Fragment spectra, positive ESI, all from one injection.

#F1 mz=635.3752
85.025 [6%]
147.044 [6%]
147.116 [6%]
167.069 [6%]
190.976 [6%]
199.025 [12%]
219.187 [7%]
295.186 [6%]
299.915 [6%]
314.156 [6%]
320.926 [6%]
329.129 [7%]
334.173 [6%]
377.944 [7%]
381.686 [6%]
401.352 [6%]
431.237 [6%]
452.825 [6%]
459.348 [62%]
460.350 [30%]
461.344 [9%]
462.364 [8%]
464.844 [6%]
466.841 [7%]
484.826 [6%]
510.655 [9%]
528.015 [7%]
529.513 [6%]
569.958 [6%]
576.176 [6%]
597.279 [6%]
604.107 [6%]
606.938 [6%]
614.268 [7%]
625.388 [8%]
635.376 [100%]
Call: Ion formula probably C33H56NaO10+. This scan alone may not settle the call. Confidence 0.78. Observed at 4.8 min.
Assigned peaks: m/z 147.044 C9H7O2+; m/z 147.116 C11H15+; m/z 167.069 C7H12NaO3+; m/z 199.025 C8H7O6+; m/z 295.186 C15H28NaO4+; m/z 461.344 C32H45O2+ (CH11NaO8 lost); m/z 635.376 C33H56NaO10+ precursor

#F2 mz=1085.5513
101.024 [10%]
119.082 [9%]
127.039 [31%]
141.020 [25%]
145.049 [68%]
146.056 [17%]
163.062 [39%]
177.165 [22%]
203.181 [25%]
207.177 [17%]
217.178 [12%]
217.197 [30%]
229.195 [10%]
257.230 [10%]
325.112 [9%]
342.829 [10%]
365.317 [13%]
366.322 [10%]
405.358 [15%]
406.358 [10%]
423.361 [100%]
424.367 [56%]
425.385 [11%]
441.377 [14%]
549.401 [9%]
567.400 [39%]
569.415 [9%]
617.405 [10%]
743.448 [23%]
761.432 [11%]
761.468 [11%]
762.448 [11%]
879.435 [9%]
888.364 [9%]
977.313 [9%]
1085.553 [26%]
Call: Ion C54H85O22+, likely [M+H]+ of C54H84O22; structure open. This scan alone may not settle the call. Confidence 0.76. Observed at 4.8 min.
Assigned peaks: m/z 101.024 C4H5O3+; m/z 127.039 C6H7O3+; m/z 145.049 C6H9O4+; m/z 203.181 C15H23+; m/z 217.197 C16H25+; m/z 229.195 C17H25+; m/z 325.112 C12H21O10+; m/z 405.358 C23H49O5+; m/z 423.361 C30H47O+; m/z 617.405 C36H57O8+; m/z 743.448 C35H67O16+; m/z 761.432 C38H65O15+; m/z 761.468 C39H69O14+; m/z 879.435 C45H67O17+; m/z 1085.553 C54H85O22+ precursor
Structure candidates for C54H84O22 [M+H]+, most likely first: CC1=C(O)C(=O)CC(OC2CC(C)(C)CC3C4=CCC5C6(C)CCC(OC7OC(C(=O)O)C(O)C(O)C7OC7OC(CO)C(O)C(O)C7OC7OC(CO)C(O)C(O)C7O)C(C)(CO)C6CCC5(C)C4(C)CCC23C)O1: 0.42; CC1=C(O)C(=O)CC(OC23CCC(C)(C)CC2C2=CCC4C5(C)CCC(OC6OC(C(=O)O)C(O)C(O)C6OC6OC(CO)C(O)C(O)C6OC6OC(CO)C(O)C(O)C6O)C(C)(CO)C5CCC4(C)C2(C)CC3C)O1: 0.06; none of these: 0.52

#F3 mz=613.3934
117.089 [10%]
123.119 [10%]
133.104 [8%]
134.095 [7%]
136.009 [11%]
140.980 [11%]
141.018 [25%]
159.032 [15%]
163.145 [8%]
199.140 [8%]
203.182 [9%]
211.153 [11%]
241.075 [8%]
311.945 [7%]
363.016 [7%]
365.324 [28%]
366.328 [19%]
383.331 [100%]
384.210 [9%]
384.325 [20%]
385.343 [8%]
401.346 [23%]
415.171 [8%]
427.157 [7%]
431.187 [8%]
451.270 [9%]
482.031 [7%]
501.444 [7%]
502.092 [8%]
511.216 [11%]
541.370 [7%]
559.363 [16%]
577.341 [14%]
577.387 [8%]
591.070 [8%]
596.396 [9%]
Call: The ion is C33H57O10+. This scan alone may not settle the call. Confidence 0.91. Observed at 4.9 min.
Assigned peaks: m/z 141.018 C6H5O4+; m/z 366.328 C27H42+•; m/z 383.331 C27H43O+; m/z 451.270 C25H39O7+ (C8H18O3 lost); m/z 559.363 C33H51O7+ (3 H2O lost)
Structure candidates for C33H56O10 [M+H]+, most likely first: cholestane-3,7,12,25-tetrol-3-glucuronide, CC(CCCC(C)(C)O)C1CCC2C3C(O)CC4CC(OC5OC(C(=O)O)C(O)C(O)C5O)CCC4(C)C3CC(O)C12C: 0.12; none of these: 0.88

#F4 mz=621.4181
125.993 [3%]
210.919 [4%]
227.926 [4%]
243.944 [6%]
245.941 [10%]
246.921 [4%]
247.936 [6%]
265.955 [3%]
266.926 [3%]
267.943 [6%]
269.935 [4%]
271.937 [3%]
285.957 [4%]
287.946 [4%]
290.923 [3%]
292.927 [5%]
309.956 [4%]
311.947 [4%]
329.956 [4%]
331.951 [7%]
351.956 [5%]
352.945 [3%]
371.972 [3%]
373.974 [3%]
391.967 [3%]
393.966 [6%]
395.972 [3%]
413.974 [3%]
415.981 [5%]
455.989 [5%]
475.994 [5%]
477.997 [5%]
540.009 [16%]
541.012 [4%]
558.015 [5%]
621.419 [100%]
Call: Ion formula probably C30H62NaO11+. Another ion of the same compound would help confirm this. Observed at 4.9 min.

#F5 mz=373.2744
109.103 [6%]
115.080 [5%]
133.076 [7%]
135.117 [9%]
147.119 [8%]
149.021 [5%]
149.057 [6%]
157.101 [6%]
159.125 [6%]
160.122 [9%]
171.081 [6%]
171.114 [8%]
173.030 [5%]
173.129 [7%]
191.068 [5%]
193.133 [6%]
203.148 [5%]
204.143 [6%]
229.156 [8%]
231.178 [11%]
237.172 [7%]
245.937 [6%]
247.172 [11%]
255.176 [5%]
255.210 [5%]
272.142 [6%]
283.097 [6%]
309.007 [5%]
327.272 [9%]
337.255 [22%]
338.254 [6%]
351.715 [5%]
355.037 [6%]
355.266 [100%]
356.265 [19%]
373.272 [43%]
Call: The ion is C24H37O3+. Observed at 4.9 min.

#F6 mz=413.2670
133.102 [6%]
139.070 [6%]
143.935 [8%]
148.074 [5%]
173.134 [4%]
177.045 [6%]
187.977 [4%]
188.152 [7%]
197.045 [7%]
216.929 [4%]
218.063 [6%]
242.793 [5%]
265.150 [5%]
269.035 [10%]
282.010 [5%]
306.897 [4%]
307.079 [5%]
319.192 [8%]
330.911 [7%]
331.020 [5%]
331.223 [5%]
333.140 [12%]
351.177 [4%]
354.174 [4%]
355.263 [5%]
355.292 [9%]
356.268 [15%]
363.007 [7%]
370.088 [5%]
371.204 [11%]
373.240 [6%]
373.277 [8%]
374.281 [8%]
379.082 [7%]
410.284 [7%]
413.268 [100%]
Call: Ion formula probably C24H38NaO4+. Observed at 4.9 min.

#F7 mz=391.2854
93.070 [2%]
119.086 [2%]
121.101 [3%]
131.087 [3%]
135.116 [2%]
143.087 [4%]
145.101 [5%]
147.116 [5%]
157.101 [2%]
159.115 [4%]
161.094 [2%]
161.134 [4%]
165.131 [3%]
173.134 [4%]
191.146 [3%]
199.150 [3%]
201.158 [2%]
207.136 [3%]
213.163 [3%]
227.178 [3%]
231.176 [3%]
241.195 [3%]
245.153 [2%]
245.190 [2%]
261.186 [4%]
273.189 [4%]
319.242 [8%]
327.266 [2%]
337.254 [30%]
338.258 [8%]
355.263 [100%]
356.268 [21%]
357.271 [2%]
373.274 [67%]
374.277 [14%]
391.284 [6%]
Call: [M+H-H2O]+ of C24H40O5; probably cholic acid, CC(CCC(=O)O)C1CCC2C3C(O)CC4CC(O)CCC4(C)C3CC(O)C12C or a near isomer. Confidence 0.72. Observed at 4.9 min.
Assigned peaks: m/z 145.101 C11H13+; m/z 147.116 C11H15+; m/z 161.134 C12H17+; m/z 319.242 C24H31+ (H8O4 lost); m/z 337.254 C24H33O+ (3 H2O lost); m/z 355.263 C24H35O2+ (2 H2O lost); m/z 373.274 C24H37O3+ (H2O lost); m/z 391.284 C24H39O4+ precursor
Structure candidates, most likely first: Apocholic acid, CC(CCC(=O)O)C1CCC2=C3CCC4CC(O)CCC4(C)C3CC(O)C21C as [M+H]+: 0.30; cholic acid, CC(CCC(=O)O)C1CCC2C3C(O)CC4CC(O)CCC4(C)C3CC(O)C12C as [M+H-H2O]+: 0.17; 3a,7k-chenodeoxy-cholic-acid, CC(CCC(=O)O)C1CCC2C3C(=O)CC4CC(O)CCC4(C)C3CCC12C as [M+H]+: 0.08; 3beta-Hydroxy-11-oxo-5beta-cholan-24-oic Acid, CC(CCC(=O)O)C1CCC2C3CCC4CC(O)CCC4(C)C3C(=O)CC12C as [M+H]+: 0.06; none of these: 0.39

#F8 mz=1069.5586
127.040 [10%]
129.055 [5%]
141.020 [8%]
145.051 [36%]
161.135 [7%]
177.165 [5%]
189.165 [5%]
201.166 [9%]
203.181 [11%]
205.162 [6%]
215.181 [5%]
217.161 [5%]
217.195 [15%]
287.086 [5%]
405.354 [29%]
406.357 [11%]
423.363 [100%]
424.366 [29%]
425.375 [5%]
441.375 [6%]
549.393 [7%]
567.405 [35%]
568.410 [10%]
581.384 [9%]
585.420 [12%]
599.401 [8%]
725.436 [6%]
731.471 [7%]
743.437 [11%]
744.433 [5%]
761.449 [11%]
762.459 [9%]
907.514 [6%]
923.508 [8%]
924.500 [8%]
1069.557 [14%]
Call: Tentatively Soyasaponin bg, CC1=C(O)C(=O)CC(OC2CC(C)(C)CC3C4=CCC5C6(C)CCC(OC7OC(C(=O)O)C(O)C(O)C7OC7OC(CO)C(O)C(O)C7OC7OC(C)C(O)C(O)C7O)C(C)(CO)C6CCC5(C)C4(C)CCC23C)O1 or a related isomer (C54H84O21, [M+H]+). Confidence 0.69. Observed at 4.9 min.
Assigned peaks: m/z 127.040 C6H7O3+; m/z 129.055 C6H9O3+; m/z 145.051 C6H9O4+; m/z 177.165 C13H21+; m/z 203.181 C15H23+; m/z 217.195 C16H25+; m/z 405.354 C30H45+; m/z 423.363 C30H47O+; m/z 441.375 C30H49O2+; m/z 599.401 C29H59O12+; m/z 725.436 C35H65O15+; m/z 731.471 C42H67O10+; m/z 743.437 C42H63O11+; m/z 1069.557 C54H85O21+ precursor
Structure candidates for C54H84O21 [M+H]+, most likely first: Soyasaponin bg, CC1=C(O)C(=O)CC(OC2CC(C)(C)CC3C4=CCC5C6(C)CCC(OC7OC(C(=O)O)C(O)C(O)C7OC7OC(CO)C(O)C(O)C7OC7OC(C)C(O)C(O)C7O)C(C)(CO)C6CCC5(C)C4(C)CCC23C)O1: 0.69; none of these: 0.31

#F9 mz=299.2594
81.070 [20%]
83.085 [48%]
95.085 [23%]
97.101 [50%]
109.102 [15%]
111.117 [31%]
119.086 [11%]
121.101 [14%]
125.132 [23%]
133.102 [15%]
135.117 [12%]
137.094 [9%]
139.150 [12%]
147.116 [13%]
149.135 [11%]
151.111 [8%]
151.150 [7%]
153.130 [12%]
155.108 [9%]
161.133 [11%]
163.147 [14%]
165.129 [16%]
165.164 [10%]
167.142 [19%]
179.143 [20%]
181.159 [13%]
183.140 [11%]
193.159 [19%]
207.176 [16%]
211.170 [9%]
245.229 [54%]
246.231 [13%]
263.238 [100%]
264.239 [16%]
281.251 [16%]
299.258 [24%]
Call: The ion is C18H35O3+. Confidence 1.00. Observed at 4.9 min.
Assigned peaks: m/z 81.070 C6H9+; m/z 83.085 C6H11+; m/z 95.085 C7H11+; m/z 97.101 C7H13+; m/z 109.102 C8H13+ (C10H22O3 lost); m/z 111.117 C8H15+ (C10H20O3 lost); m/z 119.086 C9H11+ (C9H24O3 lost); m/z 121.101 C9H13+ (C9H22O3 lost); m/z 125.132 C9H17+ (C9H18O3 lost); m/z 133.102 C10H13+ (C8H22O3 lost); m/z 135.117 C10H15+ (C8H20O3 lost); m/z 147.116 C11H15+ (C7H20O3 lost); m/z 151.111 C10H15O+ (C8H20O2 lost); m/z 161.133 C12H17+ (C6H18O3 lost); m/z 165.164 C12H21+ (C6H14O3 lost); m/z 181.159 C12H21O+ (C6H14O2 lost); m/z 211.170 C13H23O2+ (C5H12O lost); m/z 263.238 C18H31O+ (2 H2O lost); m/z 299.258 C18H35O3+ precursor

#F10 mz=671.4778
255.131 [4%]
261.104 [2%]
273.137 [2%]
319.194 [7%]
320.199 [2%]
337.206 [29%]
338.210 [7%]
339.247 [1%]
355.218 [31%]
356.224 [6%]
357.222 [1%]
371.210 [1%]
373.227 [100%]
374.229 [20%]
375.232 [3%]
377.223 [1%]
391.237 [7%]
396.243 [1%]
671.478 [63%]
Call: Candidate ion formulas, none certain: C36H68N2O7P+, score 0.17. Observed at 4.9 min.

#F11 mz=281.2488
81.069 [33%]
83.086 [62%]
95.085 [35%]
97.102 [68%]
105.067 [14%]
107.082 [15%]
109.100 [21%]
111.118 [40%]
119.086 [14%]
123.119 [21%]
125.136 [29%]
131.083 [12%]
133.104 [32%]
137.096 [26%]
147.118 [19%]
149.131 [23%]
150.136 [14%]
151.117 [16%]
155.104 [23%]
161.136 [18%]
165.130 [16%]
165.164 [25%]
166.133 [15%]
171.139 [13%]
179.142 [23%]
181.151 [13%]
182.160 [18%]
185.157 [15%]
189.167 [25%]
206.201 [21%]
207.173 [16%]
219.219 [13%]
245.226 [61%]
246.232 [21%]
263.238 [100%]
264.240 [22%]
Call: Ion C18H33O2+, likely [M+H]+ of C18H32O2; structure open. Observed at 4.9 min.

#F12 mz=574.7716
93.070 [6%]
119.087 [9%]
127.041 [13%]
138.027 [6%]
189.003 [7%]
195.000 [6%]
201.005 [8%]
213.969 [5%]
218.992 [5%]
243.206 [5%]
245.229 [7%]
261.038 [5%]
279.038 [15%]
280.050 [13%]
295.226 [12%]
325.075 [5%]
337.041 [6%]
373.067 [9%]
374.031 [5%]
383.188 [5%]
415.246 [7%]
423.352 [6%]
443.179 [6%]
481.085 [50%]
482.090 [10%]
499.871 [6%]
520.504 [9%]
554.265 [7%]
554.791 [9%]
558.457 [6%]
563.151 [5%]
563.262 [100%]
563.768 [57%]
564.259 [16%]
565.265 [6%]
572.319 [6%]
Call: By mass alone: 119.087 C9H11+, 93.070 C7H9+. Observed at 5.0 min.

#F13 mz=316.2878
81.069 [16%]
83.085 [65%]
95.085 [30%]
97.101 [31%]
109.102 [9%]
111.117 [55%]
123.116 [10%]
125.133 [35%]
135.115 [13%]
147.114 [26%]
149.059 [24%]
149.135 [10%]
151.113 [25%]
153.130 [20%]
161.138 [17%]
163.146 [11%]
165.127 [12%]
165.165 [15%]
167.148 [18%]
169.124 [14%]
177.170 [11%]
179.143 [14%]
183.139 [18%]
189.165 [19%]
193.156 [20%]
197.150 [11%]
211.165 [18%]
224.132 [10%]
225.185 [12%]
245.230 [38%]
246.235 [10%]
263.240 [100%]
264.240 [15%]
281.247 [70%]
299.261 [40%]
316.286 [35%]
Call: The ion is C18H38NO3+. This scan alone may not settle the call. Observed at 5.0 min.

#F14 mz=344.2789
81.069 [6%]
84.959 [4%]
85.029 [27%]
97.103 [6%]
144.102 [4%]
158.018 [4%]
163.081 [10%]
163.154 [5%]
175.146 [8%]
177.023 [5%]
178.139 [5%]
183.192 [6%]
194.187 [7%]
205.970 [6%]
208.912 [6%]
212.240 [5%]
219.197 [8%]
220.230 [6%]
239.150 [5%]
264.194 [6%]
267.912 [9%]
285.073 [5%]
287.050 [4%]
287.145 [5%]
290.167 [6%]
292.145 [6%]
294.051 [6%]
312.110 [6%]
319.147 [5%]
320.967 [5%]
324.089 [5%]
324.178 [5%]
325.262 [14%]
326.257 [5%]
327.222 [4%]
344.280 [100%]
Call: The ion is C19H38NO4+. This scan alone may not settle the call. Observed at 5.0 min.

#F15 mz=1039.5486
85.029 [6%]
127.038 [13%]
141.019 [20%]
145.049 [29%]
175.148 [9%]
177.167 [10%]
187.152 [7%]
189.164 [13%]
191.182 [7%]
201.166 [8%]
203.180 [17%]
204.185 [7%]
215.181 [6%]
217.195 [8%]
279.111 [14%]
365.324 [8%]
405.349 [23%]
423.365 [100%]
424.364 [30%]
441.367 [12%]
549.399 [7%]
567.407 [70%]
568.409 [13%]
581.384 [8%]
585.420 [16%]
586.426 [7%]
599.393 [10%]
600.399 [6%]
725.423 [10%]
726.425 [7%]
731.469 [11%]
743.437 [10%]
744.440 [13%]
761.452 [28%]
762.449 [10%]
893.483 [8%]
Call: [M+H]+ of C53H82O20; probably 3-Rha(1-2)Ara(1-2)GluA-22-DDMP Soyasaponenol B (NMR), CC1=C(O)C(=O)CC(OC2CC(C)(C)CC3C4=CCC5C6(C)CCC(OC7OC(C(=O)O)C(O)C(O)C7OC7OCC(O)C(O)C7OC7OC(C)C(O)C(O)C7O)C(C)(CO)C6CCC5(C)C4(C)CCC23C)O1 or a near isomer. Confidence 0.80. Observed at 5.0 min.
Assigned peaks: m/z 85.029 C4H5O2+; m/z 127.038 C6H7O3+; m/z 141.019 C6H5O4+; m/z 145.049 C6H9O4+; m/z 175.148 C13H19+; m/z 189.164 C14H21+; m/z 203.180 C15H23+; m/z 215.181 C16H23+; m/z 217.195 C16H25+; m/z 423.365 C30H47O+; m/z 581.384 C36H53O6+; m/z 585.420 C29H61O11+; m/z 599.393 C36H55O7+; m/z 725.423 C42H61O10+; m/z 731.469 C42H67O10+; m/z 743.437 C42H63O11+
Structure candidates for C53H82O20 [M+H]+, most likely first: 3-Rha(1-2)Ara(1-2)GluA-22-DDMP Soyasaponenol B (NMR), CC1=C(O)C(=O)CC(OC2CC(C)(C)CC3C4=CCC5C6(C)CCC(OC7OC(C(=O)O)C(O)C(O)C7OC7OCC(O)C(O)C7OC7OC(C)C(O)C(O)C7O)C(C)(CO)C6CCC5(C)C4(C)CCC23C)O1: 0.80; none of these: 0.20

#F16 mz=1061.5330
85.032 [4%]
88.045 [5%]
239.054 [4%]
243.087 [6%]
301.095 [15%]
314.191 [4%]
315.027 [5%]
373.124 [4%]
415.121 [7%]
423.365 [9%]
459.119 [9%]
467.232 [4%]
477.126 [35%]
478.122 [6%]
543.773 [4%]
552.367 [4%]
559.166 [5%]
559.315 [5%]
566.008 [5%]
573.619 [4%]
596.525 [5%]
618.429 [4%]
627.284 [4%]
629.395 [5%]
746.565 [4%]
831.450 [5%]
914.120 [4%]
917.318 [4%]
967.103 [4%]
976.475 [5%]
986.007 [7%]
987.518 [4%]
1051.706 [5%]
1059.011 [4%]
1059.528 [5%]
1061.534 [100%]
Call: Ion formula probably C53H82NaO20+. Observed at 5.0 min.

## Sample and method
Organism: Homo sapiens
Mass spectrometer: impact
Study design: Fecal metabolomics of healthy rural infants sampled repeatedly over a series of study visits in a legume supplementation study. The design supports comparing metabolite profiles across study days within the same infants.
Extract: ethanol-water (9:1)
Time: day 18
Clinical group: healthy
Material: feces
Method: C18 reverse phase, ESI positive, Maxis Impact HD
Project: Malawi Legume Study
Keywords: Stool, metabolomics
